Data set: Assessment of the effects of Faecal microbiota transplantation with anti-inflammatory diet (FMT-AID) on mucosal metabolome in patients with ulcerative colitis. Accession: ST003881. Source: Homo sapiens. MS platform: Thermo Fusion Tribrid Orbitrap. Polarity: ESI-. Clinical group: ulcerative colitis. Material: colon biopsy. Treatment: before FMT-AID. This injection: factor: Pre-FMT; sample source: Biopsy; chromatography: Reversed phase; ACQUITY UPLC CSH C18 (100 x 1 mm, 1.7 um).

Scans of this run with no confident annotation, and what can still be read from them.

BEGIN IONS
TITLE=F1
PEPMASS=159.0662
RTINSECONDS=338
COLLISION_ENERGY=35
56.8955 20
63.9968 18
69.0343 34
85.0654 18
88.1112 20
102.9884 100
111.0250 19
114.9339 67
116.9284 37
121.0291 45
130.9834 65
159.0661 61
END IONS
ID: Composition C7H11O4-; not identified further. A better scan would help confirm this. Some main peaks are unassigned, so the spectrum may be mixed.

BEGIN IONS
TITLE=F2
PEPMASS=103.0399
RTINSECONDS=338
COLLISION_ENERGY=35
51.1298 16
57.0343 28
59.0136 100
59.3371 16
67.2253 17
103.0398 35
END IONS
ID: Composition C4H7O3-; not identified further. Confidence 1.00.
Peak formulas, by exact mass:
- 57.0343 C3H5O- loss of CH2O2
- 59.0136 C2H3O2- loss of C2H4O
- 103.0398 precursor

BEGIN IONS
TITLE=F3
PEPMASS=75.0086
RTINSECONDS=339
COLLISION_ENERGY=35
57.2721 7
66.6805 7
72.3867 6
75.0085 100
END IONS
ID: Composition C2H3O3-; not identified further. A better scan would help confirm this.

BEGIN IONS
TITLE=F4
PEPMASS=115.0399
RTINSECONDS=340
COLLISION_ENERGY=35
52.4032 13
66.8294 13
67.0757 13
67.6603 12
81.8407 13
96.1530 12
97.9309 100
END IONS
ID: Composition C5H7O3-; not identified further. A better scan would help confirm this. Some main peaks are unassigned, so the spectrum may be mixed.

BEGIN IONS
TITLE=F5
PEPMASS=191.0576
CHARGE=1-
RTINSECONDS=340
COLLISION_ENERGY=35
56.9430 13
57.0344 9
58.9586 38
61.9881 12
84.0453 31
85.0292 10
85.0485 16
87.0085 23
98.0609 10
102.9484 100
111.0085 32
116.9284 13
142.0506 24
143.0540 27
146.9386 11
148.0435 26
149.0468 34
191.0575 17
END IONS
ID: Composition C7H12NO3S-; not identified further. What was isolated is the M+1 isotope of that ion.

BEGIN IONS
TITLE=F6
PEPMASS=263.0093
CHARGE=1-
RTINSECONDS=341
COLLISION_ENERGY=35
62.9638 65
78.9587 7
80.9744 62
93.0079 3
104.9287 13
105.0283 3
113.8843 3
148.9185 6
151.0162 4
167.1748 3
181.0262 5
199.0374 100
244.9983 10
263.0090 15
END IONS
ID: Tentative composition C5H13O8P2-. Confidence 0.89.
Peak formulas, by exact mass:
- 78.9587 O3P-
- 80.9744 H2O3P-
- 151.0162 C4H8O4P-
- 181.0262 C5H10O5P- loss of H3O3P
- 244.9983 C5H11O7P2- loss of H2O
- 263.0090 precursor

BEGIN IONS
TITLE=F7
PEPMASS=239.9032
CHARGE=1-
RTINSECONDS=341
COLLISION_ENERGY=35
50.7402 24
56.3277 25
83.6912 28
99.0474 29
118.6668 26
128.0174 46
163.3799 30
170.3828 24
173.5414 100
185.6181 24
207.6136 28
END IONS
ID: Likely iron adduct ion: FeC3H4O7S-. A better scan would help confirm this. Confidence 0.70.

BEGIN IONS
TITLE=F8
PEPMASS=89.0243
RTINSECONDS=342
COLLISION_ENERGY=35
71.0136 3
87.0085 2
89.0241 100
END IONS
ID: Ion C3H5O3-, likely [M-H]- of C3H6O3; structure open. Confidence 0.97.
Chance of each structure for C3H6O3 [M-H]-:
- 0.49 Lactic acid, CC(O)C(=O)O
- 0.08 Dihydroxyacetone, O=C(CO)CO
- 0.43 none of these
Peak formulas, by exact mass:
- 71.0136 C3H3O2- loss of H2O
- 89.0241 precursor

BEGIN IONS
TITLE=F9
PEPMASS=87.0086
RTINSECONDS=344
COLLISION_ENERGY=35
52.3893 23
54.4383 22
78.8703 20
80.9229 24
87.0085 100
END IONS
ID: Composition C3H3O3-; not identified further. Possibly formed in the source.

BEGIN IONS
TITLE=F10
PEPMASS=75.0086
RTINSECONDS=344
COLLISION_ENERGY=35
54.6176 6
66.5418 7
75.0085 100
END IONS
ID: Composition C2H3O3-; not identified further. A better scan would help confirm this.

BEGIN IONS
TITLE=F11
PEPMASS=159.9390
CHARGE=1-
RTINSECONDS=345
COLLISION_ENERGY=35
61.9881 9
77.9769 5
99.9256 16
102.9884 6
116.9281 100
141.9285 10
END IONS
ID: Likely inorganic or metal-containing ion. Confidence 0.80.

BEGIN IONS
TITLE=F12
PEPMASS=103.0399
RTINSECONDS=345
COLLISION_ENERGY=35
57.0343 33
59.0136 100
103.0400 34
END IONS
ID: Composition C4H7O3-; not identified further. Confidence 1.00.
Peak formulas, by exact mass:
- 57.0343 C3H5O- loss of CH2O2
- 59.0136 C2H3O2- loss of C2H4O
- 103.0400 precursor

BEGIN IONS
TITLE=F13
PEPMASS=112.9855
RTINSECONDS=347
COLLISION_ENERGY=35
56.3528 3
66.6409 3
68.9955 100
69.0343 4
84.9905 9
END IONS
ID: Likely Trifluoroacetic acid, O=C(O)C(F)(F)F (C2HF3O2, [M-H]-). Confidence 0.81.
Chance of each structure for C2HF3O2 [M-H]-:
- 0.81 Trifluoroacetic acid, O=C(O)C(F)(F)F
- 0.19 none of these
Peak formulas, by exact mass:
- 68.9955 CF3- loss of CO2
- 84.9905 CF3O- loss of CO

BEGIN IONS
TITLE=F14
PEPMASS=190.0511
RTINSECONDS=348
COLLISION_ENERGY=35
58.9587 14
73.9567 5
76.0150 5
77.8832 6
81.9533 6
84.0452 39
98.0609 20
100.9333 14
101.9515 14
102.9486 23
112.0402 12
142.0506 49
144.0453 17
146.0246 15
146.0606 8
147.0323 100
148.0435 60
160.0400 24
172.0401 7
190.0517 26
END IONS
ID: Composition C10H8NO3-; not identified further. The spectrum may be mixed.

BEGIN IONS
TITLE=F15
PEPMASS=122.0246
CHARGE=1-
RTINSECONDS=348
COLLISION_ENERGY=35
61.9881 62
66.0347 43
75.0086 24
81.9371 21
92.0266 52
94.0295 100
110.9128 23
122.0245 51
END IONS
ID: Tentative composition C6H4NO2-.

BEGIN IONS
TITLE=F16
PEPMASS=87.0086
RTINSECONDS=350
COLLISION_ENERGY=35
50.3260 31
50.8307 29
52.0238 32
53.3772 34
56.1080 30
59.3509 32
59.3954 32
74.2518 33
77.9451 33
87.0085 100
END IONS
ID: Composition C3H3O3-; not identified further. Possibly formed in the source. Some main peaks are unassigned, so the spectrum may be mixed.

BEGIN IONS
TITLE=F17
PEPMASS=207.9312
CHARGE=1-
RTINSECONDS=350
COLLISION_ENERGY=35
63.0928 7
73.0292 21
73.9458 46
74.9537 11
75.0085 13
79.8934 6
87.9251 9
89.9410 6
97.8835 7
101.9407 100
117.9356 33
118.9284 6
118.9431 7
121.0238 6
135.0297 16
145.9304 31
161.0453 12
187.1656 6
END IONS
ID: Likely inorganic or metal-containing ion. Confidence 0.80.

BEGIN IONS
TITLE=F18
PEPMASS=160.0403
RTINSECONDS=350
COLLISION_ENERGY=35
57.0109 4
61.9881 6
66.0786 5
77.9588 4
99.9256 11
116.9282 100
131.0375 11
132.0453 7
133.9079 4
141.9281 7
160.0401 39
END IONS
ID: Tentative composition C9H6NO2-. A better scan would help confirm this. Some main peaks are unassigned, so the spectrum may be mixed.

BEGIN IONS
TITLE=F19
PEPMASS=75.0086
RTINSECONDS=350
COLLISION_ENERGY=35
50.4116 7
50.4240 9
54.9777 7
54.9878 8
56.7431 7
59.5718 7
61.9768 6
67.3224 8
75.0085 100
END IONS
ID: Composition C2H3O3-; not identified further. A better scan would help confirm this.

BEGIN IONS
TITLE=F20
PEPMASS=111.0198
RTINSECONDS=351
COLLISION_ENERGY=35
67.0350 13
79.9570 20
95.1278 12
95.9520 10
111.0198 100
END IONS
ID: Tentative composition C4H3N2O2-. A better scan would help confirm this.

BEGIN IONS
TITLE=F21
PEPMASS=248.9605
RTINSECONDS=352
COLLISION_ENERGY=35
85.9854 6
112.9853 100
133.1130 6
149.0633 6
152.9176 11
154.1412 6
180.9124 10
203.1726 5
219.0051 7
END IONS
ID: Likely inorganic or metal-containing ion. A better scan would help confirm this. Confidence 0.78.

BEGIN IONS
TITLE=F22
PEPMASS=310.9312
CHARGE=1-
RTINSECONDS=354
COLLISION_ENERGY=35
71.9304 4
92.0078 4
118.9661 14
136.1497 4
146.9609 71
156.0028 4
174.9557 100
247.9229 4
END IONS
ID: Likely inorganic or metal-containing ion. Confidence 0.80.
